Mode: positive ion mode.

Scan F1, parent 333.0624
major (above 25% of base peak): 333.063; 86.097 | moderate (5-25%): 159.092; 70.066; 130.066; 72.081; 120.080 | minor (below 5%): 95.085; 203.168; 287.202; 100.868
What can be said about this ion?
Ion formula C12H14N4NaO4S+; adduct and structure open. Likely class: Benzene and substituted derivatives. Another ion of the same compound would help confirm this. (p = 0.98). Eluted at 216 s.
Fragment ions: 70.066 = C4H8N+; 72.081 = C4H10N+; 95.085 = C7H11+; 120.080 = C8H10N+; 130.066 = C9H8N+; 159.092 = C10H11N2+; 333.063 = precursor

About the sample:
Organism or sample type: Mus musculus
Mass spectrometer: Q Exactive
Study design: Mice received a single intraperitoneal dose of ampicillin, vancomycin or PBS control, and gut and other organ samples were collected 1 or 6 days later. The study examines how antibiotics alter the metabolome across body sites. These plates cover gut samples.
Extract: methanol-water (1:1)
Material: jejunum
Method: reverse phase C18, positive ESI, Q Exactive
Dataset: ABX 3D Mouse Plates 1-16
